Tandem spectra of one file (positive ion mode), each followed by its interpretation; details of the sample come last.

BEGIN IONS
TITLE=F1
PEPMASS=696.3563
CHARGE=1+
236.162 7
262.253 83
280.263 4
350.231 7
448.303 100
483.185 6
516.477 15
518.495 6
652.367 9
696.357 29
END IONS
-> Candidate ion formulas, none certain: C33H55NNaO13+ 0.12. Retention 432 s.

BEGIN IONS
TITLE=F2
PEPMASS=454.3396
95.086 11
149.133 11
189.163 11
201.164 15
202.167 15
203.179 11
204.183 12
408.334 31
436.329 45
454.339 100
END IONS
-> The ion is C30H45O3+. The selected precursor is its M+1 isotope peak. Retention 417 s.

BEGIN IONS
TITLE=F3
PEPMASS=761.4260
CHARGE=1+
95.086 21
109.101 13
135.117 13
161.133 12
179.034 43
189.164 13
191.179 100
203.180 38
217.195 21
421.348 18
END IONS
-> Small ions: 161.133 C12H17+, 109.101 C8H13+, 95.086 C7H11+. Retention 380 s.

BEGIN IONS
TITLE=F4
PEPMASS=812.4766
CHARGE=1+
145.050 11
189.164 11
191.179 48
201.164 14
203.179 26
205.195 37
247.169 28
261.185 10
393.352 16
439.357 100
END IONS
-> [M+NH4]+ of C42H66O14; a weak lead is CC1(C)CCC2(C(=O)O)CCC3(C)C(=CCC4C5(C)CCC(OC6OC(CO)C(O)C(O)C6OC6OC(C(=O)O)C(O)C(O)C6O)C(C)(C)C5CCC43C)C2C1 or something close to it. Retention 358 s.
Possible structures for C42H66O14 [M+NH4]+ (probability): Calendulaglycoside E, CC1(C)CCC2(C(=O)O)CCC3(C)C(=CCC4C5(C)CCC(OC6OC(C(=O)O)C(OC7OC(CO)C(O)C(O)C7O)C(O)C6O)C(C)(C)C5CCC43C)C2C1 (7%); CC1(C)CCC2(C(=O)O)CCC3(C)C(=CCC4C5(C)CCC(OC6OC(CO)C(O)C(O)C6OC6OC(C(=O)O)C(O)C(O)C6O)C(C)(C)C5CCC43C)C2C1 (4%); none of these (89%)
Peaks: 439.357 = C30H47O2+; 393.352 = C29H45+; 261.185 = C17H25O2+; 247.169 = C16H23O2+; 205.195 = C15H25+

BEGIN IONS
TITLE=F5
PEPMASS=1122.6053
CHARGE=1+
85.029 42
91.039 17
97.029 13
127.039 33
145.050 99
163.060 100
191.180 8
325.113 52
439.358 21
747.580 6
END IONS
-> Likely formula C54H88O23 ([M+NH4]+, ion C54H92NO23+). Retention 406 s.
Possible structures for C54H88O23 [M+NH4]+ (probability): Calenduloside D, CC1(C)CCC2(C(=O)OC3OC(CO)C(O)C(O)C3O)CCC3(C)C(=CCC4C5(C)CCC(OC6OC(CO)C(O)C(OC7OC(CO)C(O)C(O)C7O)C6OC6OC(CO)C(O)C(O)C6O)C(C)(C)C5CCC43C)C2C1 (18%); CC1(C)CCC2(C(=O)O)CCC3(C)C(=CCC4C5(C)CCC(OC6OC(CO)C(O)C(OC7OC(CO)C(O)C(OC8OC(CO)C(O)C(O)C8O)C7O)C6OC6OC(CO)C(O)C(O)C6O)C(C)(C)C5CCC43C)C2C1 (in silico) (5%); CC1(C)CCC2(C(=O)OC3OC(CO)C(O)C(O)C3OC3OC(CO)C(O)C(O)C3O)CCC3(C)C(=CCC4C5(C)CCC(OC6OC(CO)C(O)C(O)C6OC6OC(CO)C(O)C(O)C6O)C(C)(C)C5CCC43C)C2C1 (4%); none of these (73%)
Peaks: 439.358 = C30H47O2+; 325.113 = C12H21O10+; 163.060 = C6H11O5+; 97.029 = C5H5O2+; 91.039 = C3H7O3+; 85.029 = C4H5O2+

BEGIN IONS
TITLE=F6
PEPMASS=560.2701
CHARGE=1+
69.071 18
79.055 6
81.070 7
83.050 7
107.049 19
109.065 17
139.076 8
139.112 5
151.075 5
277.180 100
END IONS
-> Ion formula probably C26H42NO12+. Retention 415 s.
Peaks: 277.180 = C17H25O3+; 151.075 = C9H11O2+; 139.112 = C9H15O+; 139.076 = C8H11O2+; 109.065 = C7H9O+; 107.049 = C7H7O+; 83.050 = C5H7O+; 81.070 = C6H9+; 79.055 = C6H7+; 69.071 = C5H9+

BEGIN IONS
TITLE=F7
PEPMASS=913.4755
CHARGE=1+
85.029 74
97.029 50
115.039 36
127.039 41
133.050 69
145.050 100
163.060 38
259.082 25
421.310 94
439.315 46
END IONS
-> Ion formula probably C46H73O18+. This scan alone may not settle the call. Retention 377 s.
Peaks: 421.310 = C29H41O2+; 259.082 = C11H15O7+; 163.060 = C6H11O5+; 133.050 = C5H9O4+; 115.039 = C5H7O3+; 97.029 = C5H5O2+; 85.029 = C4H5O2+

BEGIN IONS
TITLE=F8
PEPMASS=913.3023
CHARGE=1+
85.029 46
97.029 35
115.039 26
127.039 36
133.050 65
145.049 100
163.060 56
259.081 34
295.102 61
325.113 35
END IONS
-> Ion formula probably C34H57O28+. Retention 402 s.
Peaks: 325.113 = C12H21O10+; 295.102 = C11H19O9+; 259.081 = C11H15O7+; 163.060 = C6H11O5+; 133.050 = C5H9O4+; 115.039 = C5H7O3+; 97.029 = C5H5O2+; 85.029 = C4H5O2+

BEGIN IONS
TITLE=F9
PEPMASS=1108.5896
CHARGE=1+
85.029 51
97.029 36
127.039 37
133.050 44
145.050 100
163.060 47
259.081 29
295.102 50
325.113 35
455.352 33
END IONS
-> [M+NH4]+ of C53H86O23; a weak lead is CC1(C)CCC2(C(=O)OC3OC(COC4OC(CO)C(O)C(O)C4O)C(O)C(O)C3O)CCC3(C)C(=CCC4C5(C)CCC(OC6OC(CO)C(O)C(OC7OCC(O)C(O)C7O)C6O)C(C)(CO)C5CCC43C)C2C1 or something close to it. Class: Prenol lipids. Retention 385 s.
Peaks: 455.352 = C30H47O3+; 325.113 = C12H21O10+; 295.102 = C11H19O9+; 259.081 = C11H15O7+; 163.060 = C6H11O5+; 133.050 = C5H9O4+; 97.029 = C5H5O2+; 85.029 = C4H5O2+

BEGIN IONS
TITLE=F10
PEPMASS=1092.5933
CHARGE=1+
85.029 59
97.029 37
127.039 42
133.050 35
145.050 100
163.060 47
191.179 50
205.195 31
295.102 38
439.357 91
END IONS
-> [M+NH4]+ of C53H86O22; a weak lead is CC1(C)CCC2(C(=O)OC3OC(CO)C(O)C(O)C3O)CCC3(C)C(=CCC4C5(C)CCC(OC6OC(CO)C(O)C(OC7OC(CO)C(O)C(O)C7OC7OCC(O)C(O)C7O)C6O)C(C)(C)C5CCC43C)C2C1 or something close to it. Retention 365 s.
Peaks: 439.357 = C30H47O2+; 295.102 = C11H19O9+; 205.195 = C15H25+; 163.060 = C6H11O5+; 133.050 = C5H9O4+; 97.029 = C5H5O2+; 85.029 = C4H5O2+

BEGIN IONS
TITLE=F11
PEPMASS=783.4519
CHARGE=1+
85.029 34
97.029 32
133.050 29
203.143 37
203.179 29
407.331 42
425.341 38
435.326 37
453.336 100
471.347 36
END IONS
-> [M+H]+ of C41H66O14; probably 3-Ara-28-Glc-Bayogenin, CC1(C)CCC2(C(=O)OC3OC(CO)C(O)C(O)C3O)CCC3(C)C(=CCC4C5(C)CC(O)C(OC6OCC(O)C(O)C6O)C(C)(CO)C5CCC43C)C2C1 or a near isomer. Retention 366 s.
Peaks: 471.347 = C30H47O4+; 453.336 = C30H45O3+; 435.326 = C30H43O2+; 425.341 = C29H45O2+; 407.331 = C29H43O+; 203.143 = C14H19O+; 133.050 = C5H9O4+; 97.029 = C5H5O2+; 85.029 = C4H5O2+

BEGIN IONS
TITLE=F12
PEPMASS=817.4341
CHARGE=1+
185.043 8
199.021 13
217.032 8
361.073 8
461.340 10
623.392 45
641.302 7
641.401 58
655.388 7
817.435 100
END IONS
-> [M+Na]+ of C42H66O14; probably Wedelin, CC1(C)CCC2(C(=O)OC3OC(CO)C(O)C(O)C3O)CCC3(C)C(=CCC4C5(C)CCC(OC6OC(C(=O)O)C(O)C(O)C6O)C(C)(C)C5CCC43C)C2C1 or a near isomer. Retention 381 s.
Possible structures for C42H66O14 [M+Na]+ (probability): Wedelin, CC1(C)CCC2(C(=O)OC3OC(CO)C(O)C(O)C3O)CCC3(C)C(=CCC4C5(C)CCC(OC6OC(C(=O)O)C(O)C(O)C6O)C(C)(C)C5CCC43C)C2C1 (6%); CC1CCC2(C(=O)OC3OC(CO)C(O)C(O)C3O)CCC3(C)C(=CCC4C5(C)CCC(OC6OC(C(=O)O)C(O)C(O)C6O)C(C)(C)C5CCC43C)C2C1C (4%); none of these (90%)
Peaks: 817.435 = C42H66NaO14+ precursor; 641.401 = C36H58NaO8+; 361.073 = C12H18NaO11+; 217.032 = C6H10NaO7+; 199.021 = C6H8NaO6+; 185.043 = C6H10NaO5+

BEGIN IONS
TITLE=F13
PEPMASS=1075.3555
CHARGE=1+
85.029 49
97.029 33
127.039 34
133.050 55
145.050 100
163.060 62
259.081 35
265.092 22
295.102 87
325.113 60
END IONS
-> Small ions: 97.029 C5H5O2+, 85.029 C4H5O2+. Retention 385 s.

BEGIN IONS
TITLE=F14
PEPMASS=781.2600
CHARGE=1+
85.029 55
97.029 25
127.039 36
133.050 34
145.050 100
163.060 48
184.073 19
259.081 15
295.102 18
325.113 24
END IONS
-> Ion formula probably C29H49O24+. Class: Organooxygen compounds. Retention 368 s.
Peaks: 325.113 = C12H21O10+; 295.102 = C11H19O9+; 259.081 = C11H15O7+; 184.073 = C9H12O4+•; 163.060 = C6H11O5+; 133.050 = C5H9O4+; 97.029 = C5H5O2+; 85.029 = C4H5O2+

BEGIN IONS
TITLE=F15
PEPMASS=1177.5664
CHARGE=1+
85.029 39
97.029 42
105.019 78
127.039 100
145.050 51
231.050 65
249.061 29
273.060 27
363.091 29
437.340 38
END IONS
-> Ion formula probably C56H89O26+. Retention 406 s.
Peaks: 437.340 = C30H45O2+; 363.091 = C14H19O11+; 273.060 = C11H13O8+; 249.061 = C9H13O8+; 231.050 = C9H11O7+; 105.019 = C3H5O4+; 97.029 = C5H5O2+; 85.029 = C4H5O2+

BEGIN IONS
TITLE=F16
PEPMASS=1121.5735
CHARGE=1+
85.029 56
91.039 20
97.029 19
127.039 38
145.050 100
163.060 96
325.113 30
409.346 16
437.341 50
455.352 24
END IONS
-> [M+H]+ of C54H88O24; a weak lead is CC1(C)CCC2(C(=O)O)CCC3(C)C(=CCC4C5(C)CCC(OC6OC(CO)C(O)C(OC7OC(CO)C(O)C(OC8OC(CO)C(O)C(O)C8O)C7O)C6OC6OC(CO)C(O)C(O)C6O)C(C)(CO)C5CCC43C)C2C1 or something close to it. Retention 380 s.
Peaks: 455.352 = C30H47O3+; 437.341 = C30H45O2+; 409.346 = C29H45O+; 325.113 = C12H21O10+; 163.060 = C6H11O5+; 97.029 = C5H5O2+; 91.039 = C3H7O3+; 85.029 = C4H5O2+

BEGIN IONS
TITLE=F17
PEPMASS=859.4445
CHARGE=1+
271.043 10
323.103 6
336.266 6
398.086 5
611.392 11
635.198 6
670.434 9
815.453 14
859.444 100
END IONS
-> Ion formula probably C44H68NaO15+. Retention 433 s.
Peaks: 859.444 = C44H68NaO15+ precursor; 815.453 = C43H68NaO13+; 398.086 = C17H18O11+•; 336.266 = C21H36O3+•; 271.043 = C9H12NaO8+

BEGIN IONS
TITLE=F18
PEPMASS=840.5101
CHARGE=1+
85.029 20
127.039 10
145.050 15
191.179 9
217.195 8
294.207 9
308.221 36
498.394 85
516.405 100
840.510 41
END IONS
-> Likely formula C44H73NO14 ([M+H]+, ion C44H74NO14+). Retention 370 s.
Peaks: 840.510 = C44H74NO14+ precursor; 516.405 = C32H54NO4+; 498.394 = C32H52NO3+; 308.221 = C18H30NO3+; 294.207 = C17H28NO3+; 217.195 = C16H25+; 85.029 = C4H5O2+

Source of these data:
Sample origin: Aralia nudicaulis
Acquired on: Orbitrap Fusion
Study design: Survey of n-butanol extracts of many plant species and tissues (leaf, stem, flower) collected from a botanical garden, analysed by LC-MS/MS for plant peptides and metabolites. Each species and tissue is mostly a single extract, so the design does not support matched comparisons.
Setting: botanical garden, adult live plants
Material: leaf
Title: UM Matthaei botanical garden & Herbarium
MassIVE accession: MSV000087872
